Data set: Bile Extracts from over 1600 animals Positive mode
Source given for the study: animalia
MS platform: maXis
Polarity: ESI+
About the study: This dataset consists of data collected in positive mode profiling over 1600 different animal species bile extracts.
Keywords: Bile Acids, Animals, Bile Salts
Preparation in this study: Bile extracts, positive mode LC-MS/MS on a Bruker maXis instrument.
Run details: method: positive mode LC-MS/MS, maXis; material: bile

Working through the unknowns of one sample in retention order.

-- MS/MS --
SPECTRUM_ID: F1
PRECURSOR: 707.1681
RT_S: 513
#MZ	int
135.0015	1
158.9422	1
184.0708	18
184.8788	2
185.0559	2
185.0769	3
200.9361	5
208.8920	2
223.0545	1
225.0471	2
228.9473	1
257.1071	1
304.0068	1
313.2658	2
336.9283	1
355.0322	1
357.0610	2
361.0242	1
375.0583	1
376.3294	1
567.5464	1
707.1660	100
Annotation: Likely siloxane background ion. A better scan would help confirm this.

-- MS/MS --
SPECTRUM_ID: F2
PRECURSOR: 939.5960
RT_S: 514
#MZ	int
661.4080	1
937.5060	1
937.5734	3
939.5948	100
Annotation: Ion formula probably C49H89NaO13P+. A better scan would help confirm this.

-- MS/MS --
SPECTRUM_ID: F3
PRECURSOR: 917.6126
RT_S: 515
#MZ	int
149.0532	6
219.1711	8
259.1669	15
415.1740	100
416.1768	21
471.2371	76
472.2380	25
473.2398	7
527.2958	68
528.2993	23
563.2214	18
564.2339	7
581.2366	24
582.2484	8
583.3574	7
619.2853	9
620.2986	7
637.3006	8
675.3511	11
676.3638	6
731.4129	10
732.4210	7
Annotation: Tentatively CC(C)(C)c1cc(CCC(=O)OCC(CO)(COC(=O)CCc2cc(C(C)(C)C)c(O)c(C(C)(C)C)c2)COC(=O)CCc2cc(C(C)(C)C)c(O)c(C(C)(C)C)c2)cc(C(C)(C)C)c1O (C56H84O10, [M+H]+). A better scan would help confirm this.
Ranked candidates for C56H84O10 [M+H]+: CC(C)(C)c1cc(CCC(=O)OCC(CO)(COC(=O)CCc2cc(C(C)(C)C)c(O)c(C(C)(C)C)c2)COC(=O)CCc2cc(C(C)(C)C)c(O)c(C(C)(C)C)c2)cc(C(C)(C)C)c1O 65%; other 35%

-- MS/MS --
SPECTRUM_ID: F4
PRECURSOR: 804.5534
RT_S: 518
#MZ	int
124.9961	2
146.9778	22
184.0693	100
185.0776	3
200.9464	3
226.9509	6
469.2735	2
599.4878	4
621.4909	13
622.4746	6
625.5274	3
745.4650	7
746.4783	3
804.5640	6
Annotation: Ion formula C46H79NO8P+; adduct and structure open.

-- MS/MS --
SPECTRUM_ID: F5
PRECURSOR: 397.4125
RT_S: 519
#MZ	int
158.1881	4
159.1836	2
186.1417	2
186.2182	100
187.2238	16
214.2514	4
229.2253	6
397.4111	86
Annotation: Ion formula C25H53N2O+; adduct and structure open. A better scan would help confirm this. Some main peaks are unassigned, so the spectrum may be mixed.

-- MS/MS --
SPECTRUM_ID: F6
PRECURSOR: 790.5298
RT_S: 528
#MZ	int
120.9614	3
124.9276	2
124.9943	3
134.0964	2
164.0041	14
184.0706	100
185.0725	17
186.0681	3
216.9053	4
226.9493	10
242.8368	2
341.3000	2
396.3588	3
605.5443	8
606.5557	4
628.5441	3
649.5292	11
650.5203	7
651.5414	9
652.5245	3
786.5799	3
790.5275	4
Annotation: Ion formula probably C45H77NO8P+. A better scan would help confirm this.

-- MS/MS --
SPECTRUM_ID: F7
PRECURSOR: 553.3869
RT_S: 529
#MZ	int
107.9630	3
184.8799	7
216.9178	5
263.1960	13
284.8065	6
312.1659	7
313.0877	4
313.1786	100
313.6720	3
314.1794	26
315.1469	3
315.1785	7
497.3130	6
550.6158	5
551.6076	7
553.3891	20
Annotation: Assigned ions: 313.1786 C15H30NaO3S+, 263.1960 C15H28NaO2+. Ion formula probably C30H58NaO5S+.
Ranked candidates for C30H58O5S [M+Na]+: Didodecyl 3,3'-sulphinylbispropionate, CCCCCCCCCCCCOC(=O)CC[S+]([O-])CCC(=O)OCCCCCCCCCCCC 35%; other 65%

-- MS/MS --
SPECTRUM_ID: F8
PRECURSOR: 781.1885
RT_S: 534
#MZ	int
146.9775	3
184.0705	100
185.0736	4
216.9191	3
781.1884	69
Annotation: Likely siloxane background ion. A better scan would help confirm this.

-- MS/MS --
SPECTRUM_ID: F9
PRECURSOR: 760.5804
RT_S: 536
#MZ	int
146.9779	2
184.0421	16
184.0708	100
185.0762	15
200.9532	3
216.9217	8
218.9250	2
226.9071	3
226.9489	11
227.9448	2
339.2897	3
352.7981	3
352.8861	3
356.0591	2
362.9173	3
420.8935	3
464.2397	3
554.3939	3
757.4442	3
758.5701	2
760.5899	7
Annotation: C42H83NO8P+; most likely C42H82NO8P as [M+H]+. No structure assigned. Class: Glycerophospholipids. A better scan would help confirm this.

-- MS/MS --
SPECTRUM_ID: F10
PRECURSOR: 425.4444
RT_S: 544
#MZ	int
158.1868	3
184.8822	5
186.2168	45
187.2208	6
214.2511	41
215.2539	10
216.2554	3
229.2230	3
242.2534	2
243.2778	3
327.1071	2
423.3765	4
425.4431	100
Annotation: Ion formula C27H57N2O+; adduct and structure open. A better scan would help confirm this.

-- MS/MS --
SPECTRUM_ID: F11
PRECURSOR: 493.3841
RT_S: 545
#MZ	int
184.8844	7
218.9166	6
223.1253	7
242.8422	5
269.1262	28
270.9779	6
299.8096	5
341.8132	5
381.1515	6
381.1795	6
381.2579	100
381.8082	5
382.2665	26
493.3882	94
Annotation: C28H54NaO5+; most likely C28H54O5 as [M+Na]+. No structure assigned. A better scan would help confirm this.
Ranked candidates for C28H54O5 [M+Na]+: 2-ethylhexyl 6-[6-(2-ethylhexoxy)-6-oxohexoxy]hexanoate, CCCCC(CC)COC(=O)CCCCCOCCCCCC(=O)OCC(CC)CCCC 17%; other 83%

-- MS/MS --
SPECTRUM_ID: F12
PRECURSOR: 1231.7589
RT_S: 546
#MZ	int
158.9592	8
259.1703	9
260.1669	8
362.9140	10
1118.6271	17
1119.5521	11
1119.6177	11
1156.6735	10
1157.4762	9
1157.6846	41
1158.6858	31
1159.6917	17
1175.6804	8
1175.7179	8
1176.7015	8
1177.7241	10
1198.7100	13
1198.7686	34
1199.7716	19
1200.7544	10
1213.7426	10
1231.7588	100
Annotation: Losses from the precursor: H2O to 1213.7426, 3 H2O to 1177.7241.

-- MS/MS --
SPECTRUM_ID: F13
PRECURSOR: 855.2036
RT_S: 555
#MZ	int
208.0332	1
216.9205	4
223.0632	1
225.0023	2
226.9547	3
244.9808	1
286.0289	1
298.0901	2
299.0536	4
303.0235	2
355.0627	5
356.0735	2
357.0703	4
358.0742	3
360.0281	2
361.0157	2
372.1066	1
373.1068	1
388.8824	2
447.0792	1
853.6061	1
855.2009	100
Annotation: Ion formula probably C42H40NaO18+. A better scan would help confirm this.

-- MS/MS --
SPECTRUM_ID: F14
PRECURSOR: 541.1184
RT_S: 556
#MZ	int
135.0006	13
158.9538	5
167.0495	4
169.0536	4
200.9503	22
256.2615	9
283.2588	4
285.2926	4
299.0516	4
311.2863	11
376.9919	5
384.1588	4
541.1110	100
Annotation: Likely siloxane background ion. A better scan would help confirm this.

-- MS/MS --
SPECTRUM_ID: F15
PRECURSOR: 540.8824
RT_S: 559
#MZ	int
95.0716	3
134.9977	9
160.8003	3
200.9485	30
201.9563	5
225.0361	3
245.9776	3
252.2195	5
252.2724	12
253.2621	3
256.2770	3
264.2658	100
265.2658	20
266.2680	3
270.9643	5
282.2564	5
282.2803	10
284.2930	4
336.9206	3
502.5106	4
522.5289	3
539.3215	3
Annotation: Likely inorganic or metal-containing ion. A better scan would help confirm this.

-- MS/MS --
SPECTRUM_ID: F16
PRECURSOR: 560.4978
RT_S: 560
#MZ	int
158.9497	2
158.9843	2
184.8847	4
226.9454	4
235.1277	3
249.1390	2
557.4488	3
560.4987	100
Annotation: Ion formula C34H67NNaO3+; adduct and structure open. Another ion of the same compound would help confirm this.

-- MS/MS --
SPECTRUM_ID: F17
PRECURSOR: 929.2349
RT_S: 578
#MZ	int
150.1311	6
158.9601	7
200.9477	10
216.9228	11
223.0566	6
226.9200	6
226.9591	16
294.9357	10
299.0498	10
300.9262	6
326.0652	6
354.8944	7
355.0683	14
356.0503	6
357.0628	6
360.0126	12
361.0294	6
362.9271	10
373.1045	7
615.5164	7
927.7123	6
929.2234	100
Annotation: Likely siloxane background ion. A better scan would help confirm this.

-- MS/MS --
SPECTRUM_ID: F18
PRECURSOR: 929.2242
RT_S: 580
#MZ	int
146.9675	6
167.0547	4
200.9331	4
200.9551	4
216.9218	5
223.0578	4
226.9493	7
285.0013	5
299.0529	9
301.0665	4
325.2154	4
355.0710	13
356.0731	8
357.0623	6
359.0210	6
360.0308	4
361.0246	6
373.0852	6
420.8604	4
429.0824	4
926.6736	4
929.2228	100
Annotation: Likely siloxane background ion. A better scan would help confirm this.

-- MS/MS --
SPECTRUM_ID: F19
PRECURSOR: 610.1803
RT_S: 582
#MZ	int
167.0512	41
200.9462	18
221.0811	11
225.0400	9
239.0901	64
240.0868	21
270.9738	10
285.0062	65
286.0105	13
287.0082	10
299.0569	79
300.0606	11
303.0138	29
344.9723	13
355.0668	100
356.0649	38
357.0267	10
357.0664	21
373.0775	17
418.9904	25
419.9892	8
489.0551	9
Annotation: Likely siloxane background ion. A better scan would help confirm this.

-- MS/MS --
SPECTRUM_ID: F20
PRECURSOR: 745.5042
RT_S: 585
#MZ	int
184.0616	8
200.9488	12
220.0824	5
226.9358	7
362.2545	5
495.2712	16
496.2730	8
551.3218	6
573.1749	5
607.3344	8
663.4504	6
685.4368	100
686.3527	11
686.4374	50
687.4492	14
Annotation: Ion formula probably C39H74N2O9P+. A better scan would help confirm this.

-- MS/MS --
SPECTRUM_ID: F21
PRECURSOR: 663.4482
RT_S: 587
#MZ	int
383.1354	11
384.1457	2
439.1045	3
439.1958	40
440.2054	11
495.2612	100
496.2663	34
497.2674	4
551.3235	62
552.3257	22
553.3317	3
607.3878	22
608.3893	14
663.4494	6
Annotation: Fragment formulas: 607.3878 C38H56O4P+, 551.3235 C34H48O4P+, 495.2612 C30H40O4P+. [M+H]+ of C42H63O4P, probably Tris(2,4-di-tert-butylphenyl)phosphate, CC(C)(C)c1ccc(OP(=O)(Oc2ccc(C(C)(C)C)cc2C(C)(C)C)Oc2ccc(C(C)(C)C)cc2C(C)(C)C)c(C(C)(C)C)c1. Class: Organic phosphoric acids and derivatives.
Ranked candidates for C42H63O4P [M+H]+: Tris(2,4-di-tert-butylphenyl)phosphate, CC(C)(C)c1ccc(OP(=O)(Oc2ccc(C(C)(C)C)cc2C(C)(C)C)Oc2ccc(C(C)(C)C)cc2C(C)(C)C)c(C(C)(C)C)c1 84%; other 16%

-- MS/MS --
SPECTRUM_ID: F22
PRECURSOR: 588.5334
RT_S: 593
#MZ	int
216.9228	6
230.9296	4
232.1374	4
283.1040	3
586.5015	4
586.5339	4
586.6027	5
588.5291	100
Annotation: Likely inorganic or metal-containing ion. A better scan would help confirm this.
